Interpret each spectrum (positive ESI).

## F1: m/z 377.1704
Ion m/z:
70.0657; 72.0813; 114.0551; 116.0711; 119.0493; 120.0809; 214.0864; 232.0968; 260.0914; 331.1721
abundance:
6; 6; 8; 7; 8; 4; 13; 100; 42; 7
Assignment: Low-mass fragments fit 116.0711 C5H10NO2+, 114.0551 C5H8NO2+, 72.0813 C4H10N+, 70.0657 C4H8N+. Retention time: 191 s.

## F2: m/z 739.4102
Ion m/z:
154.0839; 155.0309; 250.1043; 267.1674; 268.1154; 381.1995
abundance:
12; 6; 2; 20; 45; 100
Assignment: Ion formula probably C35H56N8NaO8+. This ion alone may not settle the call. Retention time: 193 s.

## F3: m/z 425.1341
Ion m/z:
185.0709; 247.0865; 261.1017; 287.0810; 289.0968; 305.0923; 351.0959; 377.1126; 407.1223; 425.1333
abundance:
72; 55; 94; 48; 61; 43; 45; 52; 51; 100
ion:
C11H9N2O+; C16H11N2O+ loss of C6H10O6; -; -; C18H13N2O2+ loss of C4H8O5; C18H13N2O3+ loss of C4H8O4; -; -; -; precursor
Assignment: C22H21N2O7+; most likely C22H20N2O7 as [M+H]+. No structure assigned. Retention time: 200 s.

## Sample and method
Listed for the study as a whole: Botrytis cinerea, Bacillus subtilis
Instrument: Q Exactive HF
Sample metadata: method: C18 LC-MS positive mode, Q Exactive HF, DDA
Data set: Botrytis-Bacillus - Interaction
MassIVE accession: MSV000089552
